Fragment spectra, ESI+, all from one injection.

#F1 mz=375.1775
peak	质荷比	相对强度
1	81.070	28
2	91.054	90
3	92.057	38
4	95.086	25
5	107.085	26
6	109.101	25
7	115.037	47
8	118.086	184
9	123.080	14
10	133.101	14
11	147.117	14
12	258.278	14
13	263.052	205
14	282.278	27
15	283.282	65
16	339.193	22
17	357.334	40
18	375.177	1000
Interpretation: By mass alone: 147.117 C11H15+, 133.101 C10H13+, 123.080 C8H11O+, 118.086 C5H12NO2+, 109.101 C8H13+, 107.085 C8H11+, 95.086 C7H11+, 91.054 C7H7+, 81.070 C6H9+. Possible markers: 91.054 (benzyl or tropylium). Eluted at 9.9 min.

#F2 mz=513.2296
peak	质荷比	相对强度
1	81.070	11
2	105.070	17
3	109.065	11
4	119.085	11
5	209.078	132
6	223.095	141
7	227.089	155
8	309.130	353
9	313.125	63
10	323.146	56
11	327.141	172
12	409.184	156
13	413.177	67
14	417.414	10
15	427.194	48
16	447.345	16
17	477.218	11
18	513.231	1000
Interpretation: No annotation. Eluted at 9.0 min.

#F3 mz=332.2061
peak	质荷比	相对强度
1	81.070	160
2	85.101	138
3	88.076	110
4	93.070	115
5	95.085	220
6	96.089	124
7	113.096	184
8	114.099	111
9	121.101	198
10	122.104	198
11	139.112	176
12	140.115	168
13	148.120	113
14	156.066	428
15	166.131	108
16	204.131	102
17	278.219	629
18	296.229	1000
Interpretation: By mass alone: 156.066 C7H10NO3+, 139.112 C9H15O+, 121.101 C9H13+, 113.096 C7H13O+, 95.085 C7H11+, 93.070 C7H9+, 88.076 C4H10NO+, 85.101 C6H13+, 81.070 C6H9+. Eluted at 9.0 min.

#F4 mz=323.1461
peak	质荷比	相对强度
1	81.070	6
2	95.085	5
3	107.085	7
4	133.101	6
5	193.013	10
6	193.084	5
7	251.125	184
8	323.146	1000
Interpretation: Unknown. Eluted at 9.4 min.

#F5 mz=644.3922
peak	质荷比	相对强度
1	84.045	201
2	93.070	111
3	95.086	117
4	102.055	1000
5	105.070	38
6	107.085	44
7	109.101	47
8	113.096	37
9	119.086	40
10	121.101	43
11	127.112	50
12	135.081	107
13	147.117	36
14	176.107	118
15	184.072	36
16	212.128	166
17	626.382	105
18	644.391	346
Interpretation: By mass alone: 135.081 C9H11O+, 102.055 C4H8NO2+, 95.086 C7H11+, 93.070 C7H9+, 84.045 C4H6NO+. Possible markers: 84.045 (glutamate or glutamine fragment). Eluted at 9.8 min.

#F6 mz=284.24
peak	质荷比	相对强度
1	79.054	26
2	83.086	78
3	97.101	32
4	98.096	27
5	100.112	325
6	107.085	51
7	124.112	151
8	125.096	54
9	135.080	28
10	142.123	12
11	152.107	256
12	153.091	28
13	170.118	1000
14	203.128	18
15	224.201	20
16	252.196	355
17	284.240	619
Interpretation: By mass alone: 124.112 C8H14N+, 100.112 C6H14N+, 83.086 C6H11+. Eluted at 9.3 min.

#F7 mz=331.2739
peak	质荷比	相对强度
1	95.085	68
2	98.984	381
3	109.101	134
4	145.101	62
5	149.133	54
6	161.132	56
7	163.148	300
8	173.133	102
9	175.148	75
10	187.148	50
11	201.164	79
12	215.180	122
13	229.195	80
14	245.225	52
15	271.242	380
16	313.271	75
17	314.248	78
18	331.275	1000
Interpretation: By mass alone: 173.133 C13H17+, 163.148 C12H19+, 161.132 C12H17+, 149.133 C11H17+, 145.101 C11H13+, 109.101 C8H13+, 95.085 C7H11+. Eluted at 9.4 min.

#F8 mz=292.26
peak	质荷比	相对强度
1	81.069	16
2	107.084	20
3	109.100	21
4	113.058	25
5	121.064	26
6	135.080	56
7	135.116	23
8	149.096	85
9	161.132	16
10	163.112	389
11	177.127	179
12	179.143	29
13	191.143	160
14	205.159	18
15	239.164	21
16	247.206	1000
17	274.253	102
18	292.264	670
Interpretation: Not annotated. Eluted at 9.1 min.

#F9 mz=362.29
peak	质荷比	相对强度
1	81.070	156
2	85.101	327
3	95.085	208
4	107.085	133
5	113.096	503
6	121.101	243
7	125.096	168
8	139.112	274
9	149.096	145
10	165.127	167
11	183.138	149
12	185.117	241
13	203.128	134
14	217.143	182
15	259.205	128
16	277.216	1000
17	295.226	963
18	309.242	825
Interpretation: By mass alone: 149.096 C10H13O+, 139.112 C9H15O+, 125.096 C8H13O+, 121.101 C9H13+, 113.096 C7H13O+, 107.085 C8H11+, 95.085 C7H11+, 85.101 C6H13+, 81.070 C6H9+. Eluted at 9.6 min.

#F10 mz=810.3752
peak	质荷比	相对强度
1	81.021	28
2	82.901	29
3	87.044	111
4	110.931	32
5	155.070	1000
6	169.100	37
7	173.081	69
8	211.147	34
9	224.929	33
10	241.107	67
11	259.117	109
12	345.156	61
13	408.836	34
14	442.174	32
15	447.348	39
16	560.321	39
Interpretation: By mass alone: 173.081 C8H13O4+, 155.070 C8H11O3+, 87.044 C4H7O2+. Eluted at 9.7 min.

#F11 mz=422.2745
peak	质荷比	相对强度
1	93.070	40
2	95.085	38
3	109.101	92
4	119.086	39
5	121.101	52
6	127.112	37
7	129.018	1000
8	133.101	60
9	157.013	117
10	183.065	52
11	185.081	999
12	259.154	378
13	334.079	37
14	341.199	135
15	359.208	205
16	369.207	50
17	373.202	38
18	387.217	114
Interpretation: By mass alone: 157.013 C6H5O5+, 133.101 C10H13+, 129.018 C5H5O4+, 121.101 C9H13+, 109.101 C8H13+. Eluted at 9.4 min.

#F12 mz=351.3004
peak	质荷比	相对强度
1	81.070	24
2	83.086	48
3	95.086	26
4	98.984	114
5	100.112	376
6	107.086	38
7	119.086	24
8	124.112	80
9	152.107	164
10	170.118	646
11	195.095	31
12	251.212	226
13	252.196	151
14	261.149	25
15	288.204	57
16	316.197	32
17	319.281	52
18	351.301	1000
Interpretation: By mass alone: 170.118 C9H16NO2+, 152.107 C9H14NO+, 124.112 C8H14N+, 107.086 C8H11+, 100.112 C6H14N+, 83.086 C6H11+. Eluted at 9.4 min.

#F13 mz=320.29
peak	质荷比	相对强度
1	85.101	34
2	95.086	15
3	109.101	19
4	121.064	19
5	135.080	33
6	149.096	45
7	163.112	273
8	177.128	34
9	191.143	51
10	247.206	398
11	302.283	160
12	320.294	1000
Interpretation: By mass alone: 85.101 C6H13+. Eluted at 9.5 min.

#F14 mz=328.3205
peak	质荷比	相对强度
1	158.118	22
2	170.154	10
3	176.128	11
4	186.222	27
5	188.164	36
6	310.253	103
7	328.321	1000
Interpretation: By mass alone: 170.154 C10H20NO+, 158.118 C8H16NO2+. Eluted at 9.0 min.

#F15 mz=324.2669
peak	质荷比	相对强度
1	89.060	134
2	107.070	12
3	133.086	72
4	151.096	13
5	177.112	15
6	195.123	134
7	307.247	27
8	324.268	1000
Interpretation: By mass alone: 107.070 C4H11O3+, 89.060 C4H9O2+. Possible markers: 89.060 (polyethylene glycol unit). Eluted at 9.5 min.

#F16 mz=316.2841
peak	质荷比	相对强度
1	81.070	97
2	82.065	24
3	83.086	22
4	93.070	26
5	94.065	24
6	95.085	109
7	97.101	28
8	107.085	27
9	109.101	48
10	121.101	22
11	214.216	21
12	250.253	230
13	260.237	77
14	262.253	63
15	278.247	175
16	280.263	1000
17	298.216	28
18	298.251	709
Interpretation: By mass alone: 95.085 C7H11+, 81.070 C6H9+. Eluted at 9.0 min.

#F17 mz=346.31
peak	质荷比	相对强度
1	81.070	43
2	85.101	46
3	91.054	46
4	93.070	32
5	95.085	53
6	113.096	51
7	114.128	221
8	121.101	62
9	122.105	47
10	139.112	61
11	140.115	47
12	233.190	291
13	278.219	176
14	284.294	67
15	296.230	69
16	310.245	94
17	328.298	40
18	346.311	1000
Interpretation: By mass alone: 139.112 C9H15O+, 121.101 C9H13+, 114.128 C7H16N+, 113.096 C7H13O+, 95.085 C7H11+, 93.070 C7H9+, 91.054 C7H7+, 85.101 C6H13+, 81.070 C6H9+. Possible markers: 91.054 (benzyl or tropylium). Eluted at 9.6 min.

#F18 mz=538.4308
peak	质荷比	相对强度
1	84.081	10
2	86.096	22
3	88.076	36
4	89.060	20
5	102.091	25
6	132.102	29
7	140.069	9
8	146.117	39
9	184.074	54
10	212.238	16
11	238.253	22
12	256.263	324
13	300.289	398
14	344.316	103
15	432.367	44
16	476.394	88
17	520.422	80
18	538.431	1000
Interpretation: By mass alone: 146.117 C7H16NO2+, 132.102 C6H14NO2+, 102.091 C5H12NO+, 88.076 C4H10NO+, 86.096 C5H12N+. Eluted at 9.0 min.

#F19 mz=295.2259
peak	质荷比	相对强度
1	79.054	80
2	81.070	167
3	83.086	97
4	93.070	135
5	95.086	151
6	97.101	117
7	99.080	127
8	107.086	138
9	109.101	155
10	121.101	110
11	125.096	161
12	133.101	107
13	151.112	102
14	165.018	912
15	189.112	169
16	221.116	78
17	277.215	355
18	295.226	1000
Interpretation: By mass alone: 151.112 C10H15O+, 133.101 C10H13+, 125.096 C8H13O+, 121.101 C9H13+, 109.101 C8H13+, 107.086 C8H11+, 99.080 C6H11O+, 97.101 C7H13+, 95.086 C7H11+, 93.070 C7H9+, 83.086 C6H11+, 81.070 C6H9+, 79.054 C6H7+. Eluted at 9.6 min.

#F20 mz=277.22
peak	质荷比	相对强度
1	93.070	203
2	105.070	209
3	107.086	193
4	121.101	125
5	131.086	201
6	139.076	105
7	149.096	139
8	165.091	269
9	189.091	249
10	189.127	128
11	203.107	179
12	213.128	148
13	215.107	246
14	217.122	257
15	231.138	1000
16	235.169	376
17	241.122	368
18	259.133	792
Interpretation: Unknown. Eluted at 9.1 min.

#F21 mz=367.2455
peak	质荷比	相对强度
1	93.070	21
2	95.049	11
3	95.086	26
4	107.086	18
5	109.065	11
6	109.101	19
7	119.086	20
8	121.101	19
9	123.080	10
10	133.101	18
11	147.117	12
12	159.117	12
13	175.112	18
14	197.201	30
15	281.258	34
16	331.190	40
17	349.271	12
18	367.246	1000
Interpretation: By mass alone: 159.117 C12H15+, 147.117 C11H15+, 133.101 C10H13+, 123.080 C8H11O+, 121.101 C9H13+, 119.086 C9H11+, 109.101 C8H13+, 109.065 C7H9O+, 107.086 C8H11+, 95.086 C7H11+, 95.049 C6H7O+, 93.070 C7H9+. Eluted at 9.7 min.

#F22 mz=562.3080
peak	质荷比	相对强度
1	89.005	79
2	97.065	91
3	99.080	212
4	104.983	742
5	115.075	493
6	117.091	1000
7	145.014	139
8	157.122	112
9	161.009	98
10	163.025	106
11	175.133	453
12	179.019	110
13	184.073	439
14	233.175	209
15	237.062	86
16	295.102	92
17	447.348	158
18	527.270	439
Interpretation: By mass alone: 157.122 C9H17O2+, 117.091 C6H13O2+, 115.075 C6H11O2+, 99.080 C6H11O+, 97.065 C6H9O+. Eluted at 9.0 min.

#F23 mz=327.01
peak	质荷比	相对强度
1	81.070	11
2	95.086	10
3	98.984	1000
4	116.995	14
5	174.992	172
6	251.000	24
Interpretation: No confident match or formula. Eluted at 9.3 min.

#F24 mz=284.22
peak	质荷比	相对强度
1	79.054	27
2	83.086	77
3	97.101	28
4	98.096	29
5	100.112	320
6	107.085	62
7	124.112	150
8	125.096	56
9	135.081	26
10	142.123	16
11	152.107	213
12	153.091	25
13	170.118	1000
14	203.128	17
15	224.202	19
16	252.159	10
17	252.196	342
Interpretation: By mass alone: 107.085 C8H11+, 100.112 C6H14N+, 83.086 C6H11+. Eluted at 9.3 min.

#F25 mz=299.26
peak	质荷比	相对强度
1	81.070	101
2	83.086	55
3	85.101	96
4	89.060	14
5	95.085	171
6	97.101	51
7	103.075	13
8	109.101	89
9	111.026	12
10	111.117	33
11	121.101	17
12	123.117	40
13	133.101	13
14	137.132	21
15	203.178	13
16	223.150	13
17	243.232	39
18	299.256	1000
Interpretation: By mass alone: 109.101 C8H13+, 97.101 C7H13+, 95.085 C7H11+, 89.060 C4H9O2+, 85.101 C6H13+, 83.086 C6H11+, 81.070 C6H9+. Eluted at 9.8 min.

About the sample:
Source given for the study: environmental samples
Instrument: Q Exactive
Preparation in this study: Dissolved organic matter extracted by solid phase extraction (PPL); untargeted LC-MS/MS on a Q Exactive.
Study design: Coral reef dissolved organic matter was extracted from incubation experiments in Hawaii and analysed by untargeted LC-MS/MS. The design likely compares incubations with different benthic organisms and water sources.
Setting: coral reef incubation experiment
Extract: solid phase extraction PPL
Material: coral reef dissolved organic matter (PPL extract)
Data set: Coral reef DOM - REACTOME Hawaii 2017
Keywords: Coral, Incubation, Marine DOM
